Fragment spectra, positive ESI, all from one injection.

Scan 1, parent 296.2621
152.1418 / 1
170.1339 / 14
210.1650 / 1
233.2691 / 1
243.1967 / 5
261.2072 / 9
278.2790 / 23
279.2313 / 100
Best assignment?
Composition C18H34NO2+; not identified further. This scan alone may not settle the call. Eluted at 15.5 min.

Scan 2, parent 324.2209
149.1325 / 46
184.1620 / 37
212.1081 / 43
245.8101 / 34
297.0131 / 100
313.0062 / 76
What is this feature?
Best ion formula, uncertain: C18H30NO4+. This scan alone may not settle the call. Eluted at 15.5 min.

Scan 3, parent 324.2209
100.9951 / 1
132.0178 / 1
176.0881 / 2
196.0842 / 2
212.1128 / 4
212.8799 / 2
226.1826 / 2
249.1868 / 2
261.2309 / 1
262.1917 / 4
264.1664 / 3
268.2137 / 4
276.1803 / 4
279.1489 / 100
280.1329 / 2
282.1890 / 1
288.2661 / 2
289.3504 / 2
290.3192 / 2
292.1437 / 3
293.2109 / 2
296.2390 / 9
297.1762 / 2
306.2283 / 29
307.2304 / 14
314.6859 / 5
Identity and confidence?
Best ion formula, uncertain: C18H30NO4+. This scan alone may not settle the call. Eluted at 15.5 min.

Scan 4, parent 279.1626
92.0769 / 3
95.0863 / 13 C7H11+
99.0810 / 4 C6H11O+
109.1024 / 14 C8H13+
121.1236 / 3
123.1180 / 12 C9H15+
137.1334 / 10 C10H17+
147.1188 / 5 C11H15+
149.0247 / 100 C8H5O3+
149.1338 / 4
163.1491 / 5 C12H19+
173.1333 / 6 C13H17+
244.2164 / 4
256.2404 / 4
261.2239 / 17
262.2273 / 16
What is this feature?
Likely formula C16H22O4 ([M+H]+, ion C16H23O4+). Class: Benzene and substituted derivatives. Eluted at 15.6 min.
Candidates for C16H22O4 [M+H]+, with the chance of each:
- Dibutyl phthalate, CCCCOC(=O)c1ccccc1C(=O)OCCCC 0.30
- Diisobutyl phthalate, CC(C)COC(=O)c1ccccc1C(=O)OCC(C)C 0.07
- MEHP, CCCCC(CC)COC(=O)c1ccccc1C(=O)O 0.05
- none of these 0.58

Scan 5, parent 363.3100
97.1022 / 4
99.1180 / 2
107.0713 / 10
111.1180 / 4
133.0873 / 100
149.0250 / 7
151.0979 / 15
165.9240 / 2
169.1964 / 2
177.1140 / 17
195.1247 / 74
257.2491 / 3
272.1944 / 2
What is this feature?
Low-mass fragments fit 133.0873 C6H13O3+, 107.0713 C4H11O3+. Possible markers: 133.0873 (polyethylene glycol unit). Eluted at 15.8 min.

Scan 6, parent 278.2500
95.0863 / 4 C7H11+
104.9939 / 2
109.1026 / 3 C8H13+
114.9310 / 1
115.0350 / 1
123.1180 / 2 C9H15+
124.0766 / 6 C7H10NO+
135.1187 / 2 C10H15+
137.1333 / 2 C10H17+
149.1346 / 2 C11H17+
151.1499 / 3 C11H19+
152.0735 / 2
163.1489 / 2 C12H19+
164.0334 / 1
177.1652 / 1 C13H21+
219.2143 / 2
243.2134 / 8 C18H27+ (loss of H2O + NH3)
261.2238 / 27 C18H29O+ (loss of NH3)
278.2506 / 100 precursor
What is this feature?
Tentatively the lipid FA 18:3 amide (C18H31NO, [M+H]+). Eluted at 15.8 min.

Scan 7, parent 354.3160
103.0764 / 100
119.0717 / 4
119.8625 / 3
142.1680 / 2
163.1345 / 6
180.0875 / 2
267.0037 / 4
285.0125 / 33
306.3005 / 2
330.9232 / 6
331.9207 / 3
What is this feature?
Low-mass fragments fit 103.0764 C5H11O2+. Eluted at 15.9 min.

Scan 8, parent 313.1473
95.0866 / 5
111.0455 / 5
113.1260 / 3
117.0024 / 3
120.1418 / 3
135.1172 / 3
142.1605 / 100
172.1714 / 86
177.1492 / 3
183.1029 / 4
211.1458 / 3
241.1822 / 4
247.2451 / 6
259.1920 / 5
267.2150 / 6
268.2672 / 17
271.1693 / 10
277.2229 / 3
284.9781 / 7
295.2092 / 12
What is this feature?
Best ion formula, uncertain: C19H21O4+. Eluted at 15.9 min.

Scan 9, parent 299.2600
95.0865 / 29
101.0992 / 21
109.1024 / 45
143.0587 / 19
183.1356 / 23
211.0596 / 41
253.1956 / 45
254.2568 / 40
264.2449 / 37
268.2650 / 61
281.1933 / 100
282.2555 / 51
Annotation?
Low-mass fragments fit 109.1024 C8H13+, 95.0865 C7H11+. Eluted at 16.1 min.

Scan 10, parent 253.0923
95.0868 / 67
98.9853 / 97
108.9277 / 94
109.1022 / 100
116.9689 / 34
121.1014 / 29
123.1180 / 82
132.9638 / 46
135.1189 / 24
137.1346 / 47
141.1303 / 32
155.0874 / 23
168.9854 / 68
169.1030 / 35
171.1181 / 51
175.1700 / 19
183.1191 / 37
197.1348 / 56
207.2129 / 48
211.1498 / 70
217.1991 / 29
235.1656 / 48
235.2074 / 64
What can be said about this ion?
Low-mass fragments fit 171.1181 C13H15+, 135.1189 C10H15+, 123.1180 C9H15+, 109.1022 C8H13+, 95.0868 C7H11+. Eluted at 16.2 min.

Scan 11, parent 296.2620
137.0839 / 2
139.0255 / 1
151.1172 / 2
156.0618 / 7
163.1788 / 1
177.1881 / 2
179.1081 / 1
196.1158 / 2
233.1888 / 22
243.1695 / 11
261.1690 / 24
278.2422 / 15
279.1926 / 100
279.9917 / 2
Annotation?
Best ion formula, uncertain: C18H34NO2+. Much of the strong signal is not assigned to this ion. Eluted at 16.5 min.

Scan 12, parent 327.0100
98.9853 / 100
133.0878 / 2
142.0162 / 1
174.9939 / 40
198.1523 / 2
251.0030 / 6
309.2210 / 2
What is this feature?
Best ion formula, uncertain: C9H19Cl3O4P+. Eluted at 16.7 min.

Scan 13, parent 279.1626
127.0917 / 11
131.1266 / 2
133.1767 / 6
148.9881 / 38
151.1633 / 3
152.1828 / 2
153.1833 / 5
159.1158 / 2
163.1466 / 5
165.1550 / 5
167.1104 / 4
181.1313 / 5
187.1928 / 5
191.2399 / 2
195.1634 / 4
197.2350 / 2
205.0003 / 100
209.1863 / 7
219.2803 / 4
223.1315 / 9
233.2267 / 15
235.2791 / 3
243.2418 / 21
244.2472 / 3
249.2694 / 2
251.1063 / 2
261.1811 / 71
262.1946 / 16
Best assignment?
Composition C16H23O4+; not identified further. This scan alone may not settle the call. Much of the strong signal is not assigned to this ion. Eluted at 16.8 min.

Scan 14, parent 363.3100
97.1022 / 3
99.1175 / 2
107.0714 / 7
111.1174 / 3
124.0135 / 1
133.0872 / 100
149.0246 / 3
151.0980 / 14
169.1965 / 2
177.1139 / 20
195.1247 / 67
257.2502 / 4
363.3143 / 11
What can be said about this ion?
Low-mass fragments fit 133.0872 C6H13O3+, 107.0714 C4H11O3+. Possible markers: 133.0872 (polyethylene glycol unit). Eluted at 16.8 min.

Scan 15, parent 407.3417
133.0871 / 100
151.0980 / 5 C6H15O4+
177.1142 / 15
195.1258 / 4
239.1516 / 12 C10H23O6+
Best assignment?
Tentatively Laureth-5, CCCCCCCCCCCCOCCOCCOCCOCCOCCO or a related isomer (C22H46O6, [M+H]+). Class: Organooxygen compounds. Eluted at 17.0 min.
Candidates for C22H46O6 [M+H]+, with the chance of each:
- Laureth-5, CCCCCCCCCCCCOCCOCCOCCOCCOCCO 0.51
- CCCCCCCCC(C)CCOCCOCCOCCOCCOCCO 0.03
- none of these 0.46

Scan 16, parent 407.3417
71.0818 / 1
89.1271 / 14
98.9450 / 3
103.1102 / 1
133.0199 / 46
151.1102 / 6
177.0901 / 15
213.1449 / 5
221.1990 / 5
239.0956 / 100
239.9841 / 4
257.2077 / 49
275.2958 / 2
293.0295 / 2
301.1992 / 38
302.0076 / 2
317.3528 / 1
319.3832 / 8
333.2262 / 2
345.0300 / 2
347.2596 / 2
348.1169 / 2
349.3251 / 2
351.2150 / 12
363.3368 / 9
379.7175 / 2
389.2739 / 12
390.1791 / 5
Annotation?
Composition C22H47O6+; not identified further. This scan alone may not settle the call. Much of the strong signal is not assigned to this ion. Eluted at 17.0 min.

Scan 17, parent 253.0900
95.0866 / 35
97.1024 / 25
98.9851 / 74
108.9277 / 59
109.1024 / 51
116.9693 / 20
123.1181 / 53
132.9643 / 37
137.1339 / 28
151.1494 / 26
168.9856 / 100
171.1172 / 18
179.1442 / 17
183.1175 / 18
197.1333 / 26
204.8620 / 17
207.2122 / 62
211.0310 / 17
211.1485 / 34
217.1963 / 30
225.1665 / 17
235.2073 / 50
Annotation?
Low-mass fragments fit 123.1181 C9H15+, 109.1024 C8H13+, 97.1024 C7H13+, 95.0866 C7H11+. Eluted at 17.3 min.

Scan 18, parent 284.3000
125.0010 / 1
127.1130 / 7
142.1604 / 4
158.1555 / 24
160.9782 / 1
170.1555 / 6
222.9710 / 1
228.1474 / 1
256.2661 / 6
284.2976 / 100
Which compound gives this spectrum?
Unassigned. Eluted at 17.6 min.

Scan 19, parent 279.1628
95.0869 / 76 C7H11+
109.1024 / 40 C8H13+
121.1024 / 39 C9H13+
123.0813 / 20 C8H11O+
123.1182 / 47 C9H15+
133.1031 / 21 C10H13+
135.1179 / 18 C10H15+
137.1343 / 36 C10H17+
145.1030 / 14 C11H13+
147.1183 / 28 C11H15+
149.0250 / 63 C8H5O3+
149.0973 / 24 C10H13O+
149.1337 / 22 C11H17+
155.1450 / 24 C10H19O+
163.1158 / 14
177.1274 / 14
177.1656 / 17 C13H21+
203.8196 / 13
223.1714 / 20 C14H23O2+ (loss of C2O2)
233.2281 / 20
243.2142 / 35
244.2157 / 22
261.2245 / 100
262.2283 / 34
Identity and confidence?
Likely formula C16H22O4 ([M+H]+, ion C16H23O4+). Eluted at 17.8 min.

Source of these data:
Source: Mus musculus
Instrument: LTQ Orbitrap Velos
Preparation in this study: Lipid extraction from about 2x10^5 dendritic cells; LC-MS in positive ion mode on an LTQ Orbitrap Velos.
This injection: treatment: West Nile virus wild type (WNV-NY); time: 4 h; material: dendritic cells; method: lipidomics, positive mode, LTQ Orbitrap Velos
Dataset: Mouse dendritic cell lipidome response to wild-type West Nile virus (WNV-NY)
